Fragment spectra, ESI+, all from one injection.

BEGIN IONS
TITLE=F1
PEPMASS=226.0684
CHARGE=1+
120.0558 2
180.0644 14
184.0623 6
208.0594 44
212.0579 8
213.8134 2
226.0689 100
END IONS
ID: Losses from the precursor: H2O to 208.0594, CH2O2 to 180.0644. Fragments with one fitting formula: 120.0558 C6H6N3+. Elutes at 2.1 min.

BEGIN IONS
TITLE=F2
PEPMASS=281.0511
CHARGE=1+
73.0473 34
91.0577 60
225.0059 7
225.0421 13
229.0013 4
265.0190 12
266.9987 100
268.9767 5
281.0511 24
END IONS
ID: Likely siloxane background ion. Elutes at 2.1 min.

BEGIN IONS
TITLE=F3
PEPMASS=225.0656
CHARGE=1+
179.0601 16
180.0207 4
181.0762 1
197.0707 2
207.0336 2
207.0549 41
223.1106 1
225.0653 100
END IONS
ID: [M+H]+ of C13H8N2O2, probably phenazine-1-carboxylic acid, O=C(O)c1cccc2nc3ccccc3nc12. Elutes at 2.1 min.
Structure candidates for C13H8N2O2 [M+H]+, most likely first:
90% phenazine-1-carboxylic acid, O=C(O)c1cccc2nc3ccccc3nc12
10% something else
Assigned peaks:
179.0601 = C12H7N2+ (loss of CH2O2)
197.0707 = C12H9N2O+ (loss of CO)
207.0549 = C13H7N2O+ (loss of H2O)
225.0653 = C13H9N2O2+ (precursor)

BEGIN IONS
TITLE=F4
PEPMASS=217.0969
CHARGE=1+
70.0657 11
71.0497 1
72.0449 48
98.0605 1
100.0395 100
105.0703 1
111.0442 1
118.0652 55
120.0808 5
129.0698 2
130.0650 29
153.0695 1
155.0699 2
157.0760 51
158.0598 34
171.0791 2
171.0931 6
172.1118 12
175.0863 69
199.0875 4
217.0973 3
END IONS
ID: [M+H]+ of C12H12N2O2, probably N-Acetyl-beta-oxotryptamine, CC(=O)NCC(=O)c1c[nH]c2ccccc12. Elutes at 2.1 min.
Structure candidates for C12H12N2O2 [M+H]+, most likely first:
70% N-Acetyl-beta-oxotryptamine, CC(=O)NCC(=O)c1c[nH]c2ccccc12
4% N-[(1S)-1-(1H-indol-3-yl)-2-oxoethyl]acetamide, CC(=O)NC(C=O)c1c[nH]c2ccccc12
26% something else
Assigned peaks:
70.0657 = C4H8N+
72.0449 = C3H6NO+
100.0395 = C4H6NO2+
118.0652 = C8H8N+ (loss of C4H5NO2)
120.0808 = C8H10N+ (loss of C4H3NO2)
130.0650 = C9H8N+ indolylmethyl (quinolinium)
157.0760 = C10H9N2+ (loss of C2H4O2)
158.0598 = C10H8NO+ (loss of C2H5NO)
175.0863 = C10H11N2O+ (loss of C2H2O)
199.0875 = C12H11N2O+ (loss of H2O)
217.0973 = C12H13N2O2+ (precursor)

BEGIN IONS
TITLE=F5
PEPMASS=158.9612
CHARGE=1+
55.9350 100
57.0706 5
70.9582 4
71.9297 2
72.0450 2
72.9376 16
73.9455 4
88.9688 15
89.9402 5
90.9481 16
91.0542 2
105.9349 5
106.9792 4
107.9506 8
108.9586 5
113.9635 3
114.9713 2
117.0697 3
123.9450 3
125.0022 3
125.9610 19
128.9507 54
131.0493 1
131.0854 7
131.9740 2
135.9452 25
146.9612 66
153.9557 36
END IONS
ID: Likely inorganic or metal-containing ion. Elutes at 2.1 min.

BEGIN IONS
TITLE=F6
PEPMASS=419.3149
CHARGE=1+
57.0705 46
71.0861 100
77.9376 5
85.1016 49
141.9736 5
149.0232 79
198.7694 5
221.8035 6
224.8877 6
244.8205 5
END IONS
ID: Ion C26H43O4+, likely [M+H]+ of C26H42O4; structure open. Likely class: Benzene and substituted derivatives. Elutes at 2.1 min.
Structure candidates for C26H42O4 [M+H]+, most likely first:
30% Diisononyl phthalate, CC(C)CCCCCCOC(=O)c1ccccc1C(=O)OCCCCCCC(C)C
5% Bis(3,5,5-trimethylhexyl) phthalate, CC(CCOC(=O)c1ccccc1C(=O)OCCC(C)CC(C)(C)C)CC(C)(C)C
3% bis(2,4-dimethylheptyl) benzene-1,2-dicarboxylate, CCCC(C)CC(C)COC(=O)c1ccccc1C(=O)OCC(C)CC(C)CCC
62% something else
Assigned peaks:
57.0705 = C4H9+
71.0861 = C5H11+
85.1016 = C6H13+
149.0232 = C8H5O3+

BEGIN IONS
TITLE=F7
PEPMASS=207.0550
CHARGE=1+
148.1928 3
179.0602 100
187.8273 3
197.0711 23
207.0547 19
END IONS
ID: The ion is C13H7N2O+. Elutes at 2.1 min.
Structure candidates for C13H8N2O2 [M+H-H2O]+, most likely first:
30% phenazine-1-carboxylic acid, O=C(O)c1cccc2nc3ccccc3nc12
70% something else
Assigned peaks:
179.0602 = C12H7N2+ (loss of CO)
207.0547 = C13H7N2O+ (precursor)

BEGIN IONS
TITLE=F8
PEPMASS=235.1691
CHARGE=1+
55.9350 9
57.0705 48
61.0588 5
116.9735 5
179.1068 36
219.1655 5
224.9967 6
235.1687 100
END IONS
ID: Tentatively 3,5-Ditert-butyl-4-hydroxybenzaldehyde, CC(C)(C)c1cc(C=O)cc(C(C)(C)C)c1O (C15H22O2, [M+H]+). Elutes at 2.2 min.
Structure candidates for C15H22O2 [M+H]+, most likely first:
52% 3,5-Ditert-butyl-4-hydroxybenzaldehyde, CC(C)(C)c1cc(C=O)cc(C(C)(C)C)c1O
4% 3,5-Di-tert-butylsalicylaldehyde, CC(C)(C)c1cc(C=O)c(O)c(C(C)(C)C)c1
44% something else
Assigned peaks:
57.0705 = C4H9+
179.1068 = C11H15O2+ (loss of C4H8)
235.1687 = C15H23O2+ (precursor)

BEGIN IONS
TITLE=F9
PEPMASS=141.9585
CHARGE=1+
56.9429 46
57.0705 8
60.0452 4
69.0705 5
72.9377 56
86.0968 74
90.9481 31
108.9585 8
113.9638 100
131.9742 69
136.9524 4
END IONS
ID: Likely inorganic or metal-containing ion. Elutes at 2.2 min.

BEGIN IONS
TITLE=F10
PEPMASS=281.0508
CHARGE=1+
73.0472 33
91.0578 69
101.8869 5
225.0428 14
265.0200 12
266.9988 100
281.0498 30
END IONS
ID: Likely siloxane background ion. Elutes at 2.2 min.

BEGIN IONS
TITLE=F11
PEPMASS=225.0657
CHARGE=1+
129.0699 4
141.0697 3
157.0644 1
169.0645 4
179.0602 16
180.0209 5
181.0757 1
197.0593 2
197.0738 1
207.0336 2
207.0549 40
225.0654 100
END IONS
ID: [M+H]+ of C13H8N2O2, probably phenazine-1-carboxylic acid, O=C(O)c1cccc2nc3ccccc3nc12. Elutes at 2.2 min.
Structure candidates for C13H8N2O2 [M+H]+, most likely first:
87% phenazine-1-carboxylic acid, O=C(O)c1cccc2nc3ccccc3nc12
13% something else
Assigned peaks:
129.0699 = C10H9+ (loss of C3N2O2)
141.0697 = C11H9+ (loss of C2N2O2)
169.0645 = C12H9O+ (loss of CN2O)
179.0602 = C12H7N2+ (loss of CH2O2)
207.0549 = C13H7N2O+ (loss of H2O)
225.0654 = C13H9N2O2+ (precursor)

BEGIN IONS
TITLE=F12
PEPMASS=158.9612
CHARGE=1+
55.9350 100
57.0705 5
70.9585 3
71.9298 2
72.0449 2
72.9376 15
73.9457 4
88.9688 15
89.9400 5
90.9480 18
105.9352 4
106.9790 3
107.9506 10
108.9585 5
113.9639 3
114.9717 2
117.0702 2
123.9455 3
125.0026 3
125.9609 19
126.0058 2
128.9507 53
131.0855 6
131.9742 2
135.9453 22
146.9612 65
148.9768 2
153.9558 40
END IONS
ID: Likely inorganic or metal-containing ion. Elutes at 2.2 min.

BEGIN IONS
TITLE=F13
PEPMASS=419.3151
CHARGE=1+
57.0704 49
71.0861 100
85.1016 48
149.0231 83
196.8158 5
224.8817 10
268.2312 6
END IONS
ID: Ion C26H43O4+, likely [M+H]+ of C26H42O4; structure open. Elutes at 2.2 min.
Structure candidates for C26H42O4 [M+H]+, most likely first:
30% Diisononyl phthalate, CC(C)CCCCCCOC(=O)c1ccccc1C(=O)OCCCCCCC(C)C
5% Bis(3,5,5-trimethylhexyl) phthalate, CC(CCOC(=O)c1ccccc1C(=O)OCCC(C)CC(C)(C)C)CC(C)(C)C
3% bis(2,4-dimethylheptyl) benzene-1,2-dicarboxylate, CCCC(C)CC(C)COC(=O)c1ccccc1C(=O)OCC(C)CC(C)CCC
62% something else
Assigned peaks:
57.0704 = C4H9+
71.0861 = C5H11+
85.1016 = C6H13+
149.0231 = C8H5O3+

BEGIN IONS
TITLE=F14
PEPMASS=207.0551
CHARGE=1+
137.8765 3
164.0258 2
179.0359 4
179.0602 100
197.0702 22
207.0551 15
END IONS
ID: Ion C13H7N2O+, likely [M+H]+ of C13H6N2O; structure open. Elutes at 2.2 min.
Structure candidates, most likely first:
11% phenazine-1-carboxylic acid, O=C(O)c1cccc2nc3ccccc3nc12 as [M+H-H2O]+
5% 3-(diisocyanomethylidene)-2-methylideneinden-1-one, [C-]#[N+]C([N+]#[C-])=C1C(=C)C(=O)c2ccccc21 as [M+H]+
84% something else
Assigned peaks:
179.0602 = C12H7N2+ (loss of CO)
207.0551 = C13H7N2O+ (precursor)

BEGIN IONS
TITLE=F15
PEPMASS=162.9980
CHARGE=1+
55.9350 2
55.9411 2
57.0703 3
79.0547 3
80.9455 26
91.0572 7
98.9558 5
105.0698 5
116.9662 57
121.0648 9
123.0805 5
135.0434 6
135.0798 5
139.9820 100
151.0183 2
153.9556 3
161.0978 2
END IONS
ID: Likely inorganic or metal-containing ion. Elutes at 2.3 min.

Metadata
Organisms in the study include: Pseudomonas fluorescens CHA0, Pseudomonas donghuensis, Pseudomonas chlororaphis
Instrument: Q Exactive HF
Preparation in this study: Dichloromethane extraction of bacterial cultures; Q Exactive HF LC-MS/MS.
Extract: dichloromethane
Data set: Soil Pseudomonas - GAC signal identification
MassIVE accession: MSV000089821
